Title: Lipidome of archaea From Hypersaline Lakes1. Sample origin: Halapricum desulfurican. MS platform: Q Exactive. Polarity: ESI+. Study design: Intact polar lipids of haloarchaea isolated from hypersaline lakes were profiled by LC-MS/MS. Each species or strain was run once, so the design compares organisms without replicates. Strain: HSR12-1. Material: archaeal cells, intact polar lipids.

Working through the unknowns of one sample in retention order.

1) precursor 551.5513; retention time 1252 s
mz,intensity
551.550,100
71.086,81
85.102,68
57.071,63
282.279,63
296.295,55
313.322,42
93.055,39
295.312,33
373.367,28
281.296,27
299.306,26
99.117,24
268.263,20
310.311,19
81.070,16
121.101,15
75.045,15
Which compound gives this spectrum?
Tentative composition C35H71N2O2+. Confidence 0.58.
Candidates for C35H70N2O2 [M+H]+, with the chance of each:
  21% N-[2-(hexadecanoylamino)ethyl]heptadecanamide, CCCCCCCCCCCCCCCCC(=O)NCCNC(=O)CCCCCCCCCCCCCCC
  8% N-[(hexadecanoylamino)methyl]octadecanamide, CCCCCCCCCCCCCCCCCC(=O)NCNC(=O)CCCCCCCCCCCCCCC
  7% N-[3-(hexadecanoylamino)propyl]hexadecanamide, CCCCCCCCCCCCCCCC(=O)NCCCNC(=O)CCCCCCCCCCCCCCC
  64% something else
Peaks:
  551.550 C35H71N2O2+ (precursor)
  295.312 C19H39N2+
  281.296 C18H37N2+
  121.101 C9H13+
  99.117 C7H15+
  85.102 C6H13+
  81.070 C6H9+
  75.045 C3H7O2+
  71.086 C5H11+
  57.071 C4H9+

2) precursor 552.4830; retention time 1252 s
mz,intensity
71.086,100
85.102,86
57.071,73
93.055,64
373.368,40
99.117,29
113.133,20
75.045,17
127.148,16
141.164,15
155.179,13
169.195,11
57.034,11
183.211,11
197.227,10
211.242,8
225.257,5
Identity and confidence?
Small ions: 127.148 C9H19+, 113.133 C8H17+, 99.117 C7H15+, 93.055 C3H9O3+, 85.102 C6H13+, 75.045 C3H7O2+, 71.086 C5H11+.

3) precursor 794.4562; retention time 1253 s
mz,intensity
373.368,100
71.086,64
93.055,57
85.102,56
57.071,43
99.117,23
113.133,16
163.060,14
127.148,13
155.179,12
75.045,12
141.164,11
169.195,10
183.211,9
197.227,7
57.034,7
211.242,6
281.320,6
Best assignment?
Small ions: 169.195 C12H25+, 141.164 C10H21+, 127.148 C9H19+, 113.133 C8H17+, 99.117 C7H15+, 93.055 C3H9O3+, 85.102 C6H13+, 75.045 C3H7O2+, 71.086 C5H11+.

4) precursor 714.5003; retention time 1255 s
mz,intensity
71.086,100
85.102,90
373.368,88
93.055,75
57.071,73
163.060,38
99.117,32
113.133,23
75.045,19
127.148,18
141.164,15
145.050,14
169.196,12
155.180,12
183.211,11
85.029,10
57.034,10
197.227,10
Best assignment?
Small ions: 169.196 C12H25+, 141.164 C10H21+, 127.148 C9H19+, 113.133 C8H17+, 99.117 C7H15+, 93.055 C3H9O3+, 85.102 C6H13+, 85.029 C4H5O2+, 75.045 C3H7O2+.

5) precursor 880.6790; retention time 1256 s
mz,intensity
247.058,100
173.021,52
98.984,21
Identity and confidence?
Tentative composition C51H95NO8P+. Likely class: Glycerophospholipids. Confidence 0.81.
Peaks:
  247.058 C6H16O8P+
  173.021 C3H10O6P+
  98.984 H4O4P+

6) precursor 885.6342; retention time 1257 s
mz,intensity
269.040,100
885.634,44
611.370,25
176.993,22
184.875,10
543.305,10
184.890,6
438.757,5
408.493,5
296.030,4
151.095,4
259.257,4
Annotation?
Tentative composition C51H91NaO8P+. Another ion of the same compound would help confirm this.

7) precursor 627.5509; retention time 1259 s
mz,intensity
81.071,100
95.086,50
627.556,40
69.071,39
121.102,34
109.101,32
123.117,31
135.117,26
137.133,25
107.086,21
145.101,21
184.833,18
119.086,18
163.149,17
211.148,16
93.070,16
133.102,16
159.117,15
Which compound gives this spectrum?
Formula candidates: C45H71O+ (score 0.74, explains 72%). Under C45H71O+: assigned ions: 211.148 C16H19+, 163.149 C12H19+, 159.117 C12H15+, 145.101 C11H13+, 137.133 C10H17+, 135.117 C10H15+, 133.102 C10H13+, 123.117 C9H15+, 121.102 C9H13+, 119.086 C9H11+, 109.101 C8H13+, 107.086 C8H11+, 95.086 C7H11+, 93.070 C7H9+, 81.071 C6H9+, 69.071 C5H9+.

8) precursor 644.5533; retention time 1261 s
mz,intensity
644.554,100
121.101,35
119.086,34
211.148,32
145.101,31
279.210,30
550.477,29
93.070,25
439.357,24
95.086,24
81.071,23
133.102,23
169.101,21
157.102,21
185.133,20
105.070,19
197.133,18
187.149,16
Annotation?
Small ions: 157.102 C12H13+, 145.101 C11H13+, 133.102 C10H13+, 121.101 C9H13+, 119.086 C9H11+, 105.070 C8H9+, 95.086 C7H11+, 93.070 C7H9+, 81.071 C6H9+.

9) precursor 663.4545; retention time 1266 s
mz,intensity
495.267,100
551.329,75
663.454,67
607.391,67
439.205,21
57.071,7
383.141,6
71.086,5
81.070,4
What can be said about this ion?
Likely Tris(2,4-di-tert-butylphenyl)phosphate, CC(C)(C)c1ccc(OP(=O)(Oc2ccc(C(C)(C)C)cc2C(C)(C)C)Oc2ccc(C(C)(C)C)cc2C(C)(C)C)c(C(C)(C)C)c1 (C42H63O4P, [M+H]+).

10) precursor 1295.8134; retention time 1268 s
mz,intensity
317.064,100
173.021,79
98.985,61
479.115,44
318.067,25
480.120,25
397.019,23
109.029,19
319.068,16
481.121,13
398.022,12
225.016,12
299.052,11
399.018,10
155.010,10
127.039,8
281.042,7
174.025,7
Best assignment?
Small ions: 127.039 C6H7O3+, 109.029 C6H5O2+.

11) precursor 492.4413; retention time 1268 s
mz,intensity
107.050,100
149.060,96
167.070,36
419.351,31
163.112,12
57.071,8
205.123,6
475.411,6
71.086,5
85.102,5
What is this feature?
[M+NH4]+ of C31H54O3; a weak lead is octadecyl 3-(3-tert-butyl-4-hydroxyphenyl)propanoate, CCCCCCCCCCCCCCCCCCOC(=O)CCc1ccc(O)c(C(C)(C)C)c1 or something close to it. Likely class: Fatty Acyls. Confidence 0.52.
Candidates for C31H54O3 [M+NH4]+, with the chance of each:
  41% octadecyl 3-(3-tert-butyl-4-hydroxyphenyl)propanoate, CCCCCCCCCCCCCCCCCCOC(=O)CCc1ccc(O)c(C(C)(C)C)c1
  4% tetradecyl 3-(3,5-ditert-butyl-4-hydroxyphenyl)propanoate, CCCCCCCCCCCCCCOC(=O)CCc1cc(C(C)(C)C)c(O)c(C(C)(C)C)c1
  55% something else
Peaks:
  205.123 C13H17O2+
  167.070 C9H11O3+
  163.112 C11H15O+
  149.060 C9H9O2+
  107.050 C7H7O+
  85.102 C6H13+
  71.086 C5H11+
  57.071 C4H9+

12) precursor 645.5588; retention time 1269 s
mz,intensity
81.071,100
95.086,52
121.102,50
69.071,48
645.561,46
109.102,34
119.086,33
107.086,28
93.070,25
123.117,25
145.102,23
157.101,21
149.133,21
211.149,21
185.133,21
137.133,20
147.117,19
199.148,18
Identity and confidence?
Formula candidates: C38H78O5P+ (score 0.58, explains 77%); C43H74NaO2+ (score 0.09, explains 77%). Top candidate: [M+H]+ of C38H77O5P. Under C38H78O5P+: fragments: 211.149 C16H19+, 199.148 C15H19+, 185.133 C14H17+, 157.101 C12H13+, 149.133 C11H17+, 147.117 C11H15+, 145.102 C11H13+, 137.133 C10H17+, 123.117 C9H15+, 121.102 C9H13+, 119.086 C9H11+, 109.102 C8H13+, 107.086 C8H11+, 95.086 C7H11+, 93.070 C7H9+, 81.071 C6H9+, 69.071 C5H9+.

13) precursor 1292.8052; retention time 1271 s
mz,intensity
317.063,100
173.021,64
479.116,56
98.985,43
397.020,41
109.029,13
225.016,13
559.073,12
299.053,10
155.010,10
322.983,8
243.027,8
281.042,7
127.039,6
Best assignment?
Small ions: 127.039 C6H7O3+, 109.029 C6H5O2+.

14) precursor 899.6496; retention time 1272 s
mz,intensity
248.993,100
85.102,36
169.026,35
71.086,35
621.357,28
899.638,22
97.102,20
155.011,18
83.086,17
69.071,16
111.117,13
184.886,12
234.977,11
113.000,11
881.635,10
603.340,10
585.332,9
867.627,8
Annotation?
Small ions: 111.117 C8H15+, 97.102 C7H13+, 85.102 C6H13+, 83.086 C6H11+, 71.086 C5H11+, 69.071 C5H9+.

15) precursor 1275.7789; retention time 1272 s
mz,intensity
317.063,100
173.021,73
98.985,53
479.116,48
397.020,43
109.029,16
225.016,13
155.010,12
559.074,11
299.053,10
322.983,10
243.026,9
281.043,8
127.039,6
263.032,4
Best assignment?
Small ions: 127.039 C6H7O3+, 109.029 C6H5O2+.

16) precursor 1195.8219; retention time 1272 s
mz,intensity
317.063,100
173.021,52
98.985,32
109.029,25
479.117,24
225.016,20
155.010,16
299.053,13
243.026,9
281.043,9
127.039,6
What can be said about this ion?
Small ions: 127.039 C6H7O3+, 109.029 C6H5O2+.

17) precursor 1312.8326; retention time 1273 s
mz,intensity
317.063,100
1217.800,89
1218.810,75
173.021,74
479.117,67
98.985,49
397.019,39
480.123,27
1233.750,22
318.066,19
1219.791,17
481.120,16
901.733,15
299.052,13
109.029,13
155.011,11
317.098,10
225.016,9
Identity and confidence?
Tentative composition C67H114N11O13S+. Confidence 0.79.
Peaks:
  1233.750 C65H103N9O12S+•
  299.052 C11H11N2O8+
  109.029 C6H5O2+

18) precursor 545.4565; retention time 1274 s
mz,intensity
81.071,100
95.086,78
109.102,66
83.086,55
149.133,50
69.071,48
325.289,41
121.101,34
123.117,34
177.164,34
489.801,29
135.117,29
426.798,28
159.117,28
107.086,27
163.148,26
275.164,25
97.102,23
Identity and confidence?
Tentative composition C33H62NaO4+. Another ion of the same compound would help confirm this. Confidence 0.59.
Peaks:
  275.164 C15H24NaO3+
  177.164 C13H21+
  163.148 C12H19+
  159.117 C12H15+
  149.133 C11H17+
  135.117 C10H15+
  123.117 C9H15+
  121.101 C9H13+
  109.102 C8H13+
  107.086 C8H11+
  97.102 C7H13+
  95.086 C7H11+
  83.086 C6H11+
  81.071 C6H9+
  69.071 C5H9+

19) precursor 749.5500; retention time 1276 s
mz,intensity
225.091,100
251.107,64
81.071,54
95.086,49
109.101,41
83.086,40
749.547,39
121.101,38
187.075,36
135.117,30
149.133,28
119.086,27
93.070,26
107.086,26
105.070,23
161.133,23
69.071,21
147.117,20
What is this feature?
Tentative composition C51H73O4+. Another ion of the same compound would help confirm this. Confidence 0.70.
Peaks:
  749.547 C51H73O4+ (precursor)
  187.075 C12H11O2+
  161.133 C12H17+
  149.133 C11H17+
  147.117 C11H15+
  135.117 C10H15+
  121.101 C9H13+
  119.086 C9H11+
  109.101 C8H13+
  107.086 C8H11+
  105.070 C8H9+
  95.086 C7H11+
  93.070 C7H9+
  83.086 C6H11+
  81.071 C6H9+
  69.071 C5H9+

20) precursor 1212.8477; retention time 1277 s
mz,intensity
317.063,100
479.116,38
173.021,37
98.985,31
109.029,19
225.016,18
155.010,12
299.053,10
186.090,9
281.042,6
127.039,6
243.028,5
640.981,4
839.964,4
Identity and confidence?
Small ions: 127.039 C6H7O3+, 109.029 C6H5O2+.

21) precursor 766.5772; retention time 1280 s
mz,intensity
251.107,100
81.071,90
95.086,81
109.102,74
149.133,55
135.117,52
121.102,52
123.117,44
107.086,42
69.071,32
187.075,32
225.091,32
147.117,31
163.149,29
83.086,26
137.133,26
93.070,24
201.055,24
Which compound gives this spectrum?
Ion C51H76NO4+, likely [M+NH4]+ of C51H72O4; structure open. Likely class: Prenol lipids. Confidence 0.92.
Peaks:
  201.055 C12H9O3+
  163.149 C12H19+
  149.133 C11H17+
  147.117 C11H15+
  137.133 C10H17+
  135.117 C10H15+
  123.117 C9H15+
  121.102 C9H13+
  109.102 C8H13+
  107.086 C8H11+
  95.086 C7H11+
  93.070 C7H9+
  83.086 C6H11+
  81.071 C6H9+
  69.071 C5H9+

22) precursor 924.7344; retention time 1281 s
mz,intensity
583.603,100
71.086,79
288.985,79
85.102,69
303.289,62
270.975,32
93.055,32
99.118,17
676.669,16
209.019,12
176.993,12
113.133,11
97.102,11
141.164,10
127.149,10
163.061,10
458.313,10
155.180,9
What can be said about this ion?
Small ions: 163.061 C6H11O5+, 141.164 C10H21+, 127.149 C9H19+, 113.133 C8H17+, 99.118 C7H15+, 97.102 C7H13+, 93.055 C3H9O3+, 85.102 C6H13+, 71.086 C5H11+.

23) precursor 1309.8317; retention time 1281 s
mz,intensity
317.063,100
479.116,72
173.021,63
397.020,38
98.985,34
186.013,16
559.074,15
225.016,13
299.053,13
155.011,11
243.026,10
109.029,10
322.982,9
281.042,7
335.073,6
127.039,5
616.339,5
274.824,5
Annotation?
Small ions: 127.039 C6H7O3+, 109.029 C6H5O2+.

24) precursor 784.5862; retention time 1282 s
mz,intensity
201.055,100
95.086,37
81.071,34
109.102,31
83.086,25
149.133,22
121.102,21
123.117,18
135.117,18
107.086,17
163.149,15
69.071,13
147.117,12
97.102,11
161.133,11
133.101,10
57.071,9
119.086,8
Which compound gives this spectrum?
Tentative composition C51H78NO5+. Confidence 0.58.
Peaks:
  201.055 C12H9O3+
  163.149 C12H19+
  161.133 C12H17+
  149.133 C11H17+
  147.117 C11H15+
  135.117 C10H15+
  133.101 C10H13+
  123.117 C9H15+
  121.102 C9H13+
  119.086 C9H11+
  109.102 C8H13+
  107.086 C8H11+
  97.102 C7H13+
  95.086 C7H11+
  83.086 C6H11+
  81.071 C6H9+
  69.071 C5H9+
  57.071 C4H9+

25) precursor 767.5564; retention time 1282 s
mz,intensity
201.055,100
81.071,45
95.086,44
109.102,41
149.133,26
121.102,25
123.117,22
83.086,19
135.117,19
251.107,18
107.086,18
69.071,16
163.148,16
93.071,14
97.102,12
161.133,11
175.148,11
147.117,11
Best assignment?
Small ions: 161.133 C12H17+, 147.117 C11H15+, 135.117 C10H15+, 123.117 C9H15+, 121.102 C9H13+, 109.102 C8H13+, 107.086 C8H11+, 97.102 C7H13+, 95.086 C7H11+, 93.071 C7H9+, 83.086 C6H11+, 81.071 C6H9+.
